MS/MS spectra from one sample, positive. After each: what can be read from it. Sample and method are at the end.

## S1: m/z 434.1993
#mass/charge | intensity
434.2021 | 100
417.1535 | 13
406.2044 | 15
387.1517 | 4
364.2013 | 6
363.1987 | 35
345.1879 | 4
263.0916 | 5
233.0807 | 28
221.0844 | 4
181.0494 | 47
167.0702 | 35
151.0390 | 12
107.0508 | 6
Neutral losses: CO to 406.2044. No formula scored well. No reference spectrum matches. RT 2.6 min.

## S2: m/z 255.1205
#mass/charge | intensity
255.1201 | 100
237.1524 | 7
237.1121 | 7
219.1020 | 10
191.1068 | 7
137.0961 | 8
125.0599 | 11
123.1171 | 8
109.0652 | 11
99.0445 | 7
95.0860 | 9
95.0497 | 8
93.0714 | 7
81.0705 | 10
C11H20NaO5+; most likely C11H20O5 as [M+Na]+. No structure assigned. This ion alone may not settle the call. RT 2.9 min.
Annotated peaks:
- m/z 81.0705 C6H9+
- m/z 95.0497 C6H7O+
- m/z 95.0860 C7H11+
- m/z 99.0445 C5H7O2+
- m/z 109.0652 C7H9O+
- m/z 123.1171 C9H15+
- m/z 125.0599 C7H9O2+
- m/z 137.0961 C9H13O+
- m/z 255.1201 precursor

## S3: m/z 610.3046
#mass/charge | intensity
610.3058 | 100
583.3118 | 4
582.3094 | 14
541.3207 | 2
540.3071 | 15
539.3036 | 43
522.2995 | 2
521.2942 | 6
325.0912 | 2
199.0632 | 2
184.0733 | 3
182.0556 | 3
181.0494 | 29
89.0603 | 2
Neutral losses: CO to 582.3094. Fragments with one fitting formula: 89.0603 C4H9O2+. No formula scored well. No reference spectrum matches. RT 2.9 min.

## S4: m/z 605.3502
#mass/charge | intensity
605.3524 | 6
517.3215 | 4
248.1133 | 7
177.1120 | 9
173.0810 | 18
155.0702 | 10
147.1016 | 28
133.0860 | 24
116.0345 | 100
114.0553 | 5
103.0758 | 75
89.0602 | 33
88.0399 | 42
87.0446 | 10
Fragments with one fitting formula: 147.1016 C7H15O3+, 116.0345 C4H6NO3+, 103.0758 C5H11O2+, 89.0602 C4H9O2+, 88.0399 C3H6NO2+, 87.0446 C4H7O2+. Possible markers: 89.0602 (polyethylene glycol unit). No formula scored well. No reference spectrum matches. RT 2.9 min.

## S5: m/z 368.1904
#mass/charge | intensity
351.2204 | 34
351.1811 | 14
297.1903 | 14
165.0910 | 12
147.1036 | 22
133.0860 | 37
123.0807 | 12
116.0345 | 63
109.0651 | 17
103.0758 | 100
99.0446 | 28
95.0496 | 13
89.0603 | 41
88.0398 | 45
Fragments with one fitting formula: 116.0345 C4H6NO3+, 109.0651 C7H9O+, 103.0758 C5H11O2+, 99.0446 C5H7O2+, 95.0496 C6H7O+, 89.0603 C4H9O2+, 88.0398 C3H6NO2+. Possible markers: 89.0603 (polyethylene glycol unit). Candidate ion formulas, none certain: C15H30NO9+, score 0.34. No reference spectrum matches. RT 2.4 min.

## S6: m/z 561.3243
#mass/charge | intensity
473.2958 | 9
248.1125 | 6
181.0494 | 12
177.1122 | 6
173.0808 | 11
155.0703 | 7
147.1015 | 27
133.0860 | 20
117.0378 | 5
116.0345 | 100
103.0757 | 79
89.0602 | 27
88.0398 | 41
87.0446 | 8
Fragments with one fitting formula: 155.0703 C8H11O3+, 147.1015 C7H15O3+, 116.0345 C4H6NO3+, 103.0757 C5H11O2+, 89.0602 C4H9O2+, 88.0398 C3H6NO2+, 87.0446 C4H7O2+. Possible markers: 89.0602 (polyethylene glycol unit). No formula scored well. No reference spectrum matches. RT 2.8 min.

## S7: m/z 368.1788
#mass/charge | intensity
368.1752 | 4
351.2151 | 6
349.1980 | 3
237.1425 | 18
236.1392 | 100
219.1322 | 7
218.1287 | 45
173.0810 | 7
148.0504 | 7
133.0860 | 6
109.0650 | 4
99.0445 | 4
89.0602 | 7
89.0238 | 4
Fragments with one fitting formula: 89.0602 C4H9O2+. No formula scored well. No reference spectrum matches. RT 2.5 min.

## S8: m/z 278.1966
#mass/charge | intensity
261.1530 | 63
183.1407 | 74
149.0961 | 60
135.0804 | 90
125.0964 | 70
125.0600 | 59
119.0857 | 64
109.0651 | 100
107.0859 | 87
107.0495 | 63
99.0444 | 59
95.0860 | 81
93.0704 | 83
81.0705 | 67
Best ion formula, uncertain: C13H28NO5+. This ion alone may not settle the call. RT 2.8 min.
Annotated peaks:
- m/z 81.0705 C6H9+
- m/z 93.0704 C7H9+
- m/z 95.0860 C7H11+
- m/z 99.0444 C5H7O2+
- m/z 107.0495 C7H7O+
- m/z 107.0859 C8H11+
- m/z 109.0651 C7H9O+
- m/z 119.0857 C9H11+
- m/z 125.0600 C7H9O2+
- m/z 149.0961 C10H13O+

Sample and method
Listed for the study as a whole: Homo sapiens, environmental samples
Acquired on: Orbitrap (Q-Exactive)
Preparation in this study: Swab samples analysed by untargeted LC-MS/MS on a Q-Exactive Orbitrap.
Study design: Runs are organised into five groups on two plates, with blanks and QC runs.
Sample metadata: material: swab
MassIVE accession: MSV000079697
